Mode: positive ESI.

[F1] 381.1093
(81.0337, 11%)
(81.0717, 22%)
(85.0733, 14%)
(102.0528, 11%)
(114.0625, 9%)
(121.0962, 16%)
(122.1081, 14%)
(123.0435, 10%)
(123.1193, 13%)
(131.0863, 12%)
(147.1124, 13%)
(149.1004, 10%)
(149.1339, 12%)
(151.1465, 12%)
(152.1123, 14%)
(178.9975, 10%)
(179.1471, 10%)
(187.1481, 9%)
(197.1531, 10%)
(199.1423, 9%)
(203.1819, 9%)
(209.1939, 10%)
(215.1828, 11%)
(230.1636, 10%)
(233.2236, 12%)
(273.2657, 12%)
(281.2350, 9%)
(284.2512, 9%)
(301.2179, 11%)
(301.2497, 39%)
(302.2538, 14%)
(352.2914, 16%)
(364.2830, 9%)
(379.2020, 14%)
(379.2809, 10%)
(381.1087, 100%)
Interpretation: Ion formula probably C20H22KO5+. Another ion of the same compound would help confirm this. Much of the strong signal is not assigned to this ion. Eluted at 6.0 min.

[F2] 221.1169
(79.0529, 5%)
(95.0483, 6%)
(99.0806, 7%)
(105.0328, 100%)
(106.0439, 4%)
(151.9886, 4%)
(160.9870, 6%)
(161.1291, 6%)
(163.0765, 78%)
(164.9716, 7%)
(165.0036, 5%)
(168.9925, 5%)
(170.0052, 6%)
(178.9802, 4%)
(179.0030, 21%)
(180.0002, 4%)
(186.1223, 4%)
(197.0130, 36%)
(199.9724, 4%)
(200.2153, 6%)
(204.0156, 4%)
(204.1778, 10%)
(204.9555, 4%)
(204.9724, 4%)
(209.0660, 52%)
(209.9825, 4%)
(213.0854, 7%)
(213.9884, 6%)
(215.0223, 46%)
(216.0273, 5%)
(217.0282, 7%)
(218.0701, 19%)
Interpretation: C13H17O3+; most likely C13H16O3 as [M+H]+. No structure assigned. Much of the strong signal is not assigned to this ion. Eluted at 6.0 min.

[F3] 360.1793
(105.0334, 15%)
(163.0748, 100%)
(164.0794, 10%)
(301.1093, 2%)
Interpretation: [M+NH4]+ of C20H22O5; best candidate, uncertain: Di(propylene glycol) dibenzoate, CC(COCC(C)OC(=O)c1ccccc1)OC(=O)c1ccccc1. Likely class: Benzene and substituted derivatives. Estimated probability 0.51. Eluted at 6.0 min.
Peak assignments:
105.0334 C7H5O+
163.0748 C10H11O2+ (loss of C10H15NO3)
Ranked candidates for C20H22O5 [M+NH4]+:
0.51 Di(propylene glycol) dibenzoate, CC(COCC(C)OC(=O)c1ccccc1)OC(=O)c1ccccc1
0.14 2-(2-benzoyloxypropoxy)propyl benzoate, CC(COC(=O)c1ccccc1)OCC(C)OC(=O)c1ccccc1
0.06 2-(1-benzoyloxypropan-2-yloxy)propyl benzoate, CC(COC(=O)c1ccccc1)OC(C)COC(=O)c1ccccc1
0.04 3-(3-benzoyloxypropoxy)propyl benzoate, O=C(OCCCOCCCOC(=O)c1ccccc1)c1ccccc1
0.25 not listed

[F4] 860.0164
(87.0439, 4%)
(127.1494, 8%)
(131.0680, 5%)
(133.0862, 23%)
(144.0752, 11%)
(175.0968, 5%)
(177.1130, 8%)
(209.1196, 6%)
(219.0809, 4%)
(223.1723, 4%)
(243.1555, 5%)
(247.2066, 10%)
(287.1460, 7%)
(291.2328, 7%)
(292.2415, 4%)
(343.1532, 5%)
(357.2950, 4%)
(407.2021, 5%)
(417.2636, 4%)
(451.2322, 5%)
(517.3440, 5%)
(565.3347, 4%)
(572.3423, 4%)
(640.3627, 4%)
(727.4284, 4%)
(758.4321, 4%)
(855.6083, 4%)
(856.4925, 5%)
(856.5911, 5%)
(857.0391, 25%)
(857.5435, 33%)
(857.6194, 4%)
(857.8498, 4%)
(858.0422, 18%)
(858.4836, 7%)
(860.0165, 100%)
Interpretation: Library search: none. No formula scored well. Fragments with one fitting formula: 133.0862 C6H13O3+, 87.0439 C4H7O2+. Eluted at 6.0 min.

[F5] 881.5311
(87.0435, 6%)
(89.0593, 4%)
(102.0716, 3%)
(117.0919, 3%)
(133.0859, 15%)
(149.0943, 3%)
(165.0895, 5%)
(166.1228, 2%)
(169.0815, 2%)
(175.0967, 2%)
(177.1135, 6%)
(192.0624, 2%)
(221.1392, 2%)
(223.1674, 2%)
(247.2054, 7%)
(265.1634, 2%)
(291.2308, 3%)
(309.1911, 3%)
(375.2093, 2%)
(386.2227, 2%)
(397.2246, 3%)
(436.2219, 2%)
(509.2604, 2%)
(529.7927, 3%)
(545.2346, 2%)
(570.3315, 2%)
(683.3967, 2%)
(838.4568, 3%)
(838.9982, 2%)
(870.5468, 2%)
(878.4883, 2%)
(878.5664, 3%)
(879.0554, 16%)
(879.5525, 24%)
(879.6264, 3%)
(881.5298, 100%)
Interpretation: Ion formula probably C40H81O20+. Eluted at 6.0 min.

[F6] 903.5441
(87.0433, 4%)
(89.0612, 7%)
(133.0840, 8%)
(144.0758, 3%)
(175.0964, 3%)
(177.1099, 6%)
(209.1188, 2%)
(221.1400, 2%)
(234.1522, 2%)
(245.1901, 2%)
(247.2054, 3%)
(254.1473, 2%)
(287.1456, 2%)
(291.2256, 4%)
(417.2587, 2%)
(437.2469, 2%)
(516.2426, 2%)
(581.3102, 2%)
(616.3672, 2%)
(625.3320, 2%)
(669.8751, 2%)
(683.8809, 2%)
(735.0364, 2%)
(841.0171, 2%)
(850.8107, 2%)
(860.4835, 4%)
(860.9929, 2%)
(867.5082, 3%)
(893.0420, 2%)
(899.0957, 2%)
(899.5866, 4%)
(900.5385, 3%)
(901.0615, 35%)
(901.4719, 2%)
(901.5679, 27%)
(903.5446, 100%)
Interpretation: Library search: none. No formula scored well. Fragments with one fitting formula: 144.0758 C5H10N3O2+, 87.0433 C4H7O2+. Eluted at 6.1 min.

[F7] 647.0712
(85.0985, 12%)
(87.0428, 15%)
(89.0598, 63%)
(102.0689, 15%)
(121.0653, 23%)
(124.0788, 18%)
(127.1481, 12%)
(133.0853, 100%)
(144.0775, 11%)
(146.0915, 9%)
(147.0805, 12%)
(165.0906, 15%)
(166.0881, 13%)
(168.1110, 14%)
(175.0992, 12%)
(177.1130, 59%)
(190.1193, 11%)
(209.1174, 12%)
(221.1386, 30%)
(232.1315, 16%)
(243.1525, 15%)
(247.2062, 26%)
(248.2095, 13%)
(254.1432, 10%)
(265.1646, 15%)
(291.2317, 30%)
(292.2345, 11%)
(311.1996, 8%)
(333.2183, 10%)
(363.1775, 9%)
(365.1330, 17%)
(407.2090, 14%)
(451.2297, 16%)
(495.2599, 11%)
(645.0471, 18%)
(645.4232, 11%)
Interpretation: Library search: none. No formula scored well. Fragments with one fitting formula: 146.0915 C5H12N3O2+, 133.0853 C6H13O3+, 127.1481 C9H19+, 89.0598 C4H9O2+. Eluted at 6.1 min.

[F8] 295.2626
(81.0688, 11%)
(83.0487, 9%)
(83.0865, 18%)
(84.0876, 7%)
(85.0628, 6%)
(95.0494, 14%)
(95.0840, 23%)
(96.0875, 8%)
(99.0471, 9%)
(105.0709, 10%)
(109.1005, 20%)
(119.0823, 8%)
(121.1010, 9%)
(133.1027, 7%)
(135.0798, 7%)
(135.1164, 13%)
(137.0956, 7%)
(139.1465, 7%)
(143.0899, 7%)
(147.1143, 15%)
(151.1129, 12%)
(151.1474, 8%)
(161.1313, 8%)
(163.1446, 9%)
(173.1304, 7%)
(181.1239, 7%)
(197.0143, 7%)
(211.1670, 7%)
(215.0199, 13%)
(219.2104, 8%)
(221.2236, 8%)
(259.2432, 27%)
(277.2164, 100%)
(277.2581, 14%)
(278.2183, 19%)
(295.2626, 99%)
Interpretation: Ion formula C19H35O2+; adduct and structure open. A better scan would help confirm this. Eluted at 6.1 min.

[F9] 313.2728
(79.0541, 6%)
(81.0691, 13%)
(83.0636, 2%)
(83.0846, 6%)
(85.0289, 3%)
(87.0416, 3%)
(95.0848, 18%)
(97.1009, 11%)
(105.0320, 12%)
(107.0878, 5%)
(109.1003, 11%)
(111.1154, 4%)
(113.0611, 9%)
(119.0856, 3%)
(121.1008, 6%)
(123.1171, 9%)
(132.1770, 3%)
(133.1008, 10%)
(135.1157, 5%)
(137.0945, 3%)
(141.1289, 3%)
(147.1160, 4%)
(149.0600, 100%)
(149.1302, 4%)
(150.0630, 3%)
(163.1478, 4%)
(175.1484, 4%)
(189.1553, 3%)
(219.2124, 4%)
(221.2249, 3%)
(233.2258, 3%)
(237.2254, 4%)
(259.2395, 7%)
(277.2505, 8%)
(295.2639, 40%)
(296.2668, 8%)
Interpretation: C19H37O3+; most likely C19H36O3 as [M+H]+. No structure assigned. Eluted at 6.1 min.

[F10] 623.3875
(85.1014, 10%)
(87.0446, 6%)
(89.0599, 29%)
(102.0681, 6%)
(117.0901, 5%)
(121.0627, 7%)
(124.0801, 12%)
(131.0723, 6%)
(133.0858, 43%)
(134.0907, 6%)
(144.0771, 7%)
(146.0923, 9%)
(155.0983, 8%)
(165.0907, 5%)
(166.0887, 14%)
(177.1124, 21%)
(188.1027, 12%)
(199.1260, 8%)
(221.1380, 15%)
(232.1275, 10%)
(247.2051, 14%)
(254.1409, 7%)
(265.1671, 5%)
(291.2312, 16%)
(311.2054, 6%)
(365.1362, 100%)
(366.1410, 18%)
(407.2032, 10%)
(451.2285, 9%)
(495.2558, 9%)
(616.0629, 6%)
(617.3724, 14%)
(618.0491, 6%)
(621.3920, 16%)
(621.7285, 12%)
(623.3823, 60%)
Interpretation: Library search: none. No formula scored well. Fragments with one fitting formula: 146.0923 C5H12N3O2+, 133.0858 C6H13O3+, 89.0599 C4H9O2+, 85.1014 C6H13+. Eluted at 6.1 min.

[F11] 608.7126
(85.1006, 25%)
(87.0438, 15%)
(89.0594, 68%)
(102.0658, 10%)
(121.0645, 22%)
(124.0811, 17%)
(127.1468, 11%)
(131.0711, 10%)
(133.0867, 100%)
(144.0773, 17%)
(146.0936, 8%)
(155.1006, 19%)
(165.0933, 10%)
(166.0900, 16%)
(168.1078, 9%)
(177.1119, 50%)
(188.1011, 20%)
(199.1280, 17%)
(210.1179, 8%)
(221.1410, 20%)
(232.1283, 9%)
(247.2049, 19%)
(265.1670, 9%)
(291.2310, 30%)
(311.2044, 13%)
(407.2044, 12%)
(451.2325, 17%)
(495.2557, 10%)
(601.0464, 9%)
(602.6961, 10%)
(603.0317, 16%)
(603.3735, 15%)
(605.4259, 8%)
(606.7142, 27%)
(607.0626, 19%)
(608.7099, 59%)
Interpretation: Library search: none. No formula scored well. Fragments with one fitting formula: 121.0645 C8H9O+, 102.0658 C3H8N3O+, 89.0594 C4H9O2+, 87.0438 C4H7O2+, 85.1006 C6H13+. Eluted at 6.1 min.

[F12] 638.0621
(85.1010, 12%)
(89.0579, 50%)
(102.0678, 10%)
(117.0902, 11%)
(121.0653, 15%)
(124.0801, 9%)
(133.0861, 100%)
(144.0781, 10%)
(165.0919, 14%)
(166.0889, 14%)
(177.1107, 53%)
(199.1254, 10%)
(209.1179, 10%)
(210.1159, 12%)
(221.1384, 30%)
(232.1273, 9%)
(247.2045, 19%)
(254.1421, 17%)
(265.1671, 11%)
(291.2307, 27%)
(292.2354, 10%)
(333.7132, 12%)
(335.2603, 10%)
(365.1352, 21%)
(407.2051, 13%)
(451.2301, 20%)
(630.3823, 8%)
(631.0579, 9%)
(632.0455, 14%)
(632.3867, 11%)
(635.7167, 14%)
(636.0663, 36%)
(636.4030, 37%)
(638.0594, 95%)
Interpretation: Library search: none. No formula scored well. Fragments with one fitting formula: 133.0861 C6H13O3+, 85.1010 C6H13+. Eluted at 6.1 min.

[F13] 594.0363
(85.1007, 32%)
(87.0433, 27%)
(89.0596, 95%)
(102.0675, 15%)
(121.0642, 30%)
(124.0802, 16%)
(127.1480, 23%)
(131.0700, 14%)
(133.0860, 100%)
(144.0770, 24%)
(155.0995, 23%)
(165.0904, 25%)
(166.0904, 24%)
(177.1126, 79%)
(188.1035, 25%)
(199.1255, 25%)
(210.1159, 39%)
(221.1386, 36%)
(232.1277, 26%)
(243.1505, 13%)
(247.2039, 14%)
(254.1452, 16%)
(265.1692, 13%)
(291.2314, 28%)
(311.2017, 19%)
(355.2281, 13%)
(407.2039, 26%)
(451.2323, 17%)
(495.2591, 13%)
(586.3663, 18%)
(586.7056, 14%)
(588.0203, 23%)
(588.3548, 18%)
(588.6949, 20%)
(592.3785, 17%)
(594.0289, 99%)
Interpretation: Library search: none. No formula scored well. Fragments with one fitting formula: 133.0860 C6H13O3+, 131.0700 C6H11O3+, 127.1480 C9H19+, 89.0596 C4H9O2+, 87.0433 C4H7O2+, 85.1007 C6H13+. Eluted at 6.1 min.

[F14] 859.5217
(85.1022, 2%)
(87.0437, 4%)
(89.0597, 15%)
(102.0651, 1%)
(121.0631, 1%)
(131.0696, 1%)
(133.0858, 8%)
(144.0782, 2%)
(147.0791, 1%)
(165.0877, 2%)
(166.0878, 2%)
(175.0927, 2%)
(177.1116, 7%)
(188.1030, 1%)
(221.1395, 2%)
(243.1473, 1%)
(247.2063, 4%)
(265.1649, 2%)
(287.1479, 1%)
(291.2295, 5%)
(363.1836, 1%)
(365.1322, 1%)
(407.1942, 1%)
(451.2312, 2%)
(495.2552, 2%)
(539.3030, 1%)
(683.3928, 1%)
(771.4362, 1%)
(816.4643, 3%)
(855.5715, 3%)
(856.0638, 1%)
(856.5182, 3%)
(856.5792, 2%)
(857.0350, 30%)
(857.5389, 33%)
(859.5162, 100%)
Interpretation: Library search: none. No formula scored well. Fragments with one fitting formula: 133.0858 C6H13O3+, 89.0597 C4H9O2+, 87.0437 C4H7O2+. Eluted at 6.1 min.

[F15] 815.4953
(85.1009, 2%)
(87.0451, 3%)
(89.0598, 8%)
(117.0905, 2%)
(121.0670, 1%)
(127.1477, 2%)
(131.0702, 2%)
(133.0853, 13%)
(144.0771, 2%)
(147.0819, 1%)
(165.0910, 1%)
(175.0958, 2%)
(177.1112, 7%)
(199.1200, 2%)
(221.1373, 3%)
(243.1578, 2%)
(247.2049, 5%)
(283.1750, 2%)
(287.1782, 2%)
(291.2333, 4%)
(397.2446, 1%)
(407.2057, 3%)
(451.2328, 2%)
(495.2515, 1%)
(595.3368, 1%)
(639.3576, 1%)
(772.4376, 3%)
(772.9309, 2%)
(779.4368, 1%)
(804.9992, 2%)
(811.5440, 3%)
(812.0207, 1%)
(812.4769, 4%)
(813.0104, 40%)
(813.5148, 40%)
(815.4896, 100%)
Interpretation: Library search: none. No formula scored well. Fragments with one fitting formula: 131.0702 C6H11O3+, 89.0598 C4H9O2+, 85.1009 C6H13+. Eluted at 6.1 min.

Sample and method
Organism or sample type: Homo sapiens
Mass spectrometer: maXis
Preparation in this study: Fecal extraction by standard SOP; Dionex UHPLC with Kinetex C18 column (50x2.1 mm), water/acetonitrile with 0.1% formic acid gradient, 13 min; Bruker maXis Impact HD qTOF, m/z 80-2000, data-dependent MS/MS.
Material: feces
Title: Danone fermentation study
